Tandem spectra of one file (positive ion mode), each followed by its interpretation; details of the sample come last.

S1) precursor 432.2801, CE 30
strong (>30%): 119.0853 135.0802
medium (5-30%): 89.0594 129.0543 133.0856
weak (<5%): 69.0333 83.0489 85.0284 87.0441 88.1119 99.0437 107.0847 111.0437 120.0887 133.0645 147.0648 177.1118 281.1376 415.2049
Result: Likely Nonaethylene glycol, OCCOCCOCCOCCOCCOCCOCCOCCOCCO (C18H38O10, [M+NH4]+). Class: Organooxygen compounds. A better scan would help confirm this. Confidence 0.85. The spectrum may be mixed. RT 0.7 min.
Peak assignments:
89.0594: C4H9O2+ from *CCOCCO
119.0853: C9H11+
129.0543: C6H9O3+
133.0856: C6H13O3+ from *CCOCCOCCO
135.0802: C9H11O+
147.0648: C6H11O4+
Ranked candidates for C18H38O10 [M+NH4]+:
Nonaethylene glycol, OCCOCCOCCOCCOCCOCCOCCOCCOCCO, p=0.85
not listed, p=0.15

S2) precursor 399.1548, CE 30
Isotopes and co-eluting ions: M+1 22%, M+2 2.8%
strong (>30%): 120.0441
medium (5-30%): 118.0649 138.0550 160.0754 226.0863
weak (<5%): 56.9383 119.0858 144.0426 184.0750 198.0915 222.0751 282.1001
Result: [M+H]+ of C21H22N2O6; best candidate, uncertain: Nc1ccccc1C(=O)OCC1OC(n2ccc3ccccc32)C(O)C(O)C1O. Confidence 0.66. RT 0.7 min.
Peak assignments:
118.0649: C8H8N+
120.0441: C7H6NO+
138.0550: C7H8NO2+
160.0754: C10H10NO+
226.0863: C14H12NO2+ (C7H11NO4 lost)
Ranked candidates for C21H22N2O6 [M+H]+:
Nc1ccccc1C(=O)OCC1OC(n2ccc3ccccc32)C(O)C(O)C1O, p=0.66
not listed, p=0.34

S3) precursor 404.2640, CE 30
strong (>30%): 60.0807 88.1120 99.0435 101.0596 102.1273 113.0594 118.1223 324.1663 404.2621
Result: Best ion formula, uncertain: C20H38NO7+. A better scan would help confirm this. Confidence 0.89. The spectrum may be mixed. RT 0.7 min.
Peak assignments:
60.0807: C3H10N+
88.1120: C5H14N+
99.0435: C5H7O2+
101.0596: C5H9O2+
102.1273: C6H16N+
113.0594: C6H9O2+
118.1223: C6H16NO+
404.2621: C20H38NO7+ (precursor)

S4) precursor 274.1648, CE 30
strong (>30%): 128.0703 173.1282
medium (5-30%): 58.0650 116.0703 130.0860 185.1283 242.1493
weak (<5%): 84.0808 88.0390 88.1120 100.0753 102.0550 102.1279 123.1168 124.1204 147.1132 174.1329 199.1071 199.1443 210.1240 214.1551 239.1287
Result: Low-mass fragments fit 130.0860 C6H12NO2+, 128.0703 C6H10NO2+, 116.0703 C5H10NO2+, 58.0650 C3H8N+. The spectrum may be mixed. RT 0.7 min.

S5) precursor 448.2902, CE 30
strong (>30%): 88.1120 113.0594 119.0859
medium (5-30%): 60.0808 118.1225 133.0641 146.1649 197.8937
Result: Low-mass fragments fit 146.1649 C7H20N3+, 133.0641 C9H9O+, 118.1225 C6H16NO+, 113.0594 C6H9O2+, 88.1120 C5H14N+, 60.0808 C3H10N+. The spectrum may be mixed. RT 0.7 min.

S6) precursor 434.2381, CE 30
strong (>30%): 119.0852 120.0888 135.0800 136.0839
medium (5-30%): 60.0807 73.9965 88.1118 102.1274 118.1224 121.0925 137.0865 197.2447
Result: Low-mass fragments fit 135.0800 C9H11O+, 119.0852 C9H11+, 118.1224 C6H16NO+, 102.1274 C6H16N+, 88.1118 C5H14N+, 60.0807 C3H10N+. The spectrum may be mixed. RT 0.7 min.

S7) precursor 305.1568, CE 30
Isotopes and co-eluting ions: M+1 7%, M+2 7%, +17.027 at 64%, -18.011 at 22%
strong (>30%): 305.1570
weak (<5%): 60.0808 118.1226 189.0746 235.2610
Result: Ion formula C12H26NaO7+; adduct and structure open. This ion alone may not settle the call. RT 0.7 min.

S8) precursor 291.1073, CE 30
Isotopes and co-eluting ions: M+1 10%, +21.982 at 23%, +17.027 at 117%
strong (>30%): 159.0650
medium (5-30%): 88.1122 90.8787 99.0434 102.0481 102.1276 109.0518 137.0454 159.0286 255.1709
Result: Ion formula C12H19O8+; adduct and structure open. A better scan would help confirm this. Confidence 0.93. RT 0.7 min.
Peak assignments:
99.0434: C5H7O2+ (C7H12O6 lost)
159.0286: C6H7O5+ (C6H12O3 lost)
159.0650: C7H11O4+ (C5H8O4 lost)

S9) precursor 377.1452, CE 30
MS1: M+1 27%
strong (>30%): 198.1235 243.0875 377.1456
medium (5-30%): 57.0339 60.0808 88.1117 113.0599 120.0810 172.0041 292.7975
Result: [M+H]+ of C17H20N4O6; best candidate, uncertain: Riboflavin, Cc1cc2nc3c(=O)[nH]c(=O)nc-3n(CC(O)C(O)C(O)CO)c2cc1C. Class: Pteridines and derivatives. Confidence 0.69. RT 0.7 min.
Peak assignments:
57.0339: C3H5O+
60.0808: C3H10N+
88.1117: C5H14N+
113.0599: C6H9O2+
120.0810: C8H10N+
198.1235: C9H16N3O2+ (C8H5NO4 lost)
243.0875: C12H11N4O2+ (C5H10O4 lost)
377.1456: C17H21N4O6+ (precursor)
Ranked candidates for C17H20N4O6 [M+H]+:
Riboflavin, Cc1cc2nc3c(=O)[nH]c(=O)nc-3n(CC(O)C(O)C(O)CO)c2cc1C, p=0.69
not listed, p=0.31

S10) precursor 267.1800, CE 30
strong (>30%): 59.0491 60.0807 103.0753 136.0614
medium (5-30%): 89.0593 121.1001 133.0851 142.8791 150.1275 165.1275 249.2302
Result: Likely formula C12H26O6 ([M+H]+, ion C12H27O6+). Class: Organooxygen compounds. Confidence 0.93. The spectrum may be mixed. RT 0.7 min.
Peak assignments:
59.0491: C3H7O+
89.0593: C4H9O2+ (C8H18O4 lost)
103.0753: C5H11O2+ (C7H16O4 lost)
121.1001: C9H13+ (C3H14O6 lost)
133.0851: C6H13O3+ (C6H14O3 lost)
165.1275: C11H17O+ (CH10O5 lost)
Ranked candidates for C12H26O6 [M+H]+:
2,5,8,11,14,17-Hexaoxaoctadecane, COCCOCCOCCOCCOCCOC, p=0.30
not listed, p=0.70

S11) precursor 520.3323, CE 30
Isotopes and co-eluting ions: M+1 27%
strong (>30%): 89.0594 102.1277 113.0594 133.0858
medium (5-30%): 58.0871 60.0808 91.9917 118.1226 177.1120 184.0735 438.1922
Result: Best ion formula, uncertain: C22H50NO12+. Class: Organooxygen compounds. Confidence 0.82. RT 0.7 min.
Peak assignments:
89.0594: C4H9O2+
113.0594: C6H9O2+
133.0858: C6H13O3+
177.1120: C8H17O4+
184.0735: C9H12O4+•

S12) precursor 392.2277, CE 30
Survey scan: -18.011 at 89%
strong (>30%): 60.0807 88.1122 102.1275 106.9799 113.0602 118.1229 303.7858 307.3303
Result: Best ion formula, uncertain: C18H34NO8+. A better scan would help confirm this. Confidence 0.73. RT 0.7 min.
Peak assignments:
60.0807: C3H10N+
88.1122: C5H14N+
102.1275: C6H16N+
113.0602: C6H9O2+
118.1229: C6H16NO+

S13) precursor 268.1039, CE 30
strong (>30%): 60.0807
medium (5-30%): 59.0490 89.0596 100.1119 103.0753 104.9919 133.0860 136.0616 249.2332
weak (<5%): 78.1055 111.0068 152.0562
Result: Tentatively Adenosine, Nc1ncnc2c1ncn2C1OC(CO)C(O)C1O or a related isomer (C10H13N5O4, [M+H]+). Confidence 0.59. The spectrum may be mixed. RT 0.7 min.
Peak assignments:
59.0490: C3H7O+
60.0807: C3H10N+
89.0596: C4H9O2+ (C6H5N5O2 lost)
103.0753: C5H11O2+ (C5H3N5O2 lost)
111.0068: C5H3O3+ (C5H11N5O lost)
136.0616: C5H6N5+ (C5H8O4 lost)
152.0562: C5H6N5O+ (C5H8O3 lost)
Ranked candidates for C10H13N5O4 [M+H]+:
Adenosine, Nc1ncnc2c1ncn2C1OC(CO)C(O)C1O, p=0.28
not listed, p=0.72

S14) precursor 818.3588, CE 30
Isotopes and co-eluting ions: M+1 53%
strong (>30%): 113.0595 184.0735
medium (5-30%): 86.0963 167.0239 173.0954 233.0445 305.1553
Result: Low-mass fragments fit 113.0595 C6H9O2+, 86.0963 C5H12N+. RT 0.7 min.

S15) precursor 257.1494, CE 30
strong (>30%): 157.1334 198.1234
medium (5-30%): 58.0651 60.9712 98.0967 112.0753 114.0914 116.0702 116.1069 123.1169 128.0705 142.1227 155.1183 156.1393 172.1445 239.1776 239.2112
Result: Best ion formula, uncertain: C12H21N2O4+. This ion alone may not settle the call. Confidence 0.79. The spectrum may be mixed. RT 0.7 min.
Peak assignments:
58.0651: C3H8N+ (C9H13NO4 lost)
98.0967: C6H12N+ (C6H9NO4 lost)
112.0753: C6H10NO+ (C6H11NO3 lost)
114.0914: C6H12NO+ (C6H9NO3 lost)
116.0702: C5H10NO2+ (C7H11NO2 lost)
116.1069: C6H14NO+ (C6H7NO3 lost)
123.1169: C9H15+ (C3H6N2O4 lost)
128.0705: C6H10NO2+ (C6H11NO2 lost)
142.1227: C8H16NO+ (C4H5NO3 lost)
155.1183: C8H15N2O+ (C4H6O3 lost)
157.1334: C8H17N2O+ (C4H4O3 lost)

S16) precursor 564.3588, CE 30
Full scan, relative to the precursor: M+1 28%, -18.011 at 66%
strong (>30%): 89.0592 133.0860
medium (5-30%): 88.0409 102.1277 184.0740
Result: Best ion formula, uncertain: C24H54NO13+. Confidence 0.65. RT 0.7 min.
Peak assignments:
89.0592: C4H9O2+
133.0860: C6H13O3+

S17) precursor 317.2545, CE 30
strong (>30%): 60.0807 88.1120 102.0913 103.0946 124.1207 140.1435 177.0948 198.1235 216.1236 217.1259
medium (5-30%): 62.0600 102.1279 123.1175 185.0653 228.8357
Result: Low-mass fragments fit 140.1435 C9H18N+, 102.1279 C6H16N+, 102.0913 C5H12NO+, 88.1120 C5H14N+, 62.0600 C2H8NO+, 60.0807 C3H10N+. The spectrum may be mixed. RT 0.7 min.

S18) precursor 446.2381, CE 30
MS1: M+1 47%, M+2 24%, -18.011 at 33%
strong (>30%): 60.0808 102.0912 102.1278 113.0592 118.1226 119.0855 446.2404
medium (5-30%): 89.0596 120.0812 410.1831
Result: Candidate ion formulas, none certain: C21H36NO9+ 0.88. If C21H36NO9+: main product ions: 119.0855 C9H11+, 113.0592 C6H9O2+, 89.0596 C4H9O2+. RT 0.7 min.

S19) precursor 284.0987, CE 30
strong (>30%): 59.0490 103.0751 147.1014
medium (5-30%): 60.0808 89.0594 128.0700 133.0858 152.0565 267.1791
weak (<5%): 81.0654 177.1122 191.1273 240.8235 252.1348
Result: Low-mass fragments fit 147.1014 C7H15O3+, 133.0858 C6H13O3+, 128.0700 C6H10NO2+, 103.0751 C5H11O2+, 89.0594 C4H9O2+, 60.0808 C3H10N+, 59.0490 C3H7O+. The spectrum may be mixed. RT 0.7 min.

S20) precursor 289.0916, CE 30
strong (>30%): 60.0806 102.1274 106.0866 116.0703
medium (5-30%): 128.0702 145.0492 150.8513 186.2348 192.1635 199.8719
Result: Low-mass fragments fit 145.0492 C6H9O4+, 128.0702 C6H10NO2+, 116.0703 C5H10NO2+, 60.0806 C3H10N+. The spectrum may be mixed. RT 0.7 min.

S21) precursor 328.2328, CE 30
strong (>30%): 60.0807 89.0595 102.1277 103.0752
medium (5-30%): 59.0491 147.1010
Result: Best ion formula, uncertain: C14H34NO7+. Class: Organooxygen compounds. Confidence 0.73. The spectrum may be mixed. RT 0.7 min.
Peak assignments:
59.0491: C3H7O+
89.0595: C4H9O2+
103.0752: C5H11O2+
147.1010: C7H15O3+ (C7H19NO4 lost)

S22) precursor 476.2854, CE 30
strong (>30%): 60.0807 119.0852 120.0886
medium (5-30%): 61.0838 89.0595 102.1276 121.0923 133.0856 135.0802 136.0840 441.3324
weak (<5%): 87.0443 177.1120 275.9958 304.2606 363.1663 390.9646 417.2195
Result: Low-mass fragments fit 135.0802 C9H11O+, 133.0856 C6H13O3+, 119.0852 C9H11+, 102.1276 C6H16N+, 89.0595 C4H9O2+, 60.0807 C3H10N+. RT 0.7 min.

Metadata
Organism: Caenorhabditis elegans
Acquired on: Thermo Orbitrap ID-X Tribrid
Material: whole worms (day 1 adults)
Method: positive mode lipidomics, C18
Time: day 1 adult
Medium: NGM plates with OP50, 51 mM NaCl
Genotype: wild type
Run details: sample source: C.Elegans tissue
Title: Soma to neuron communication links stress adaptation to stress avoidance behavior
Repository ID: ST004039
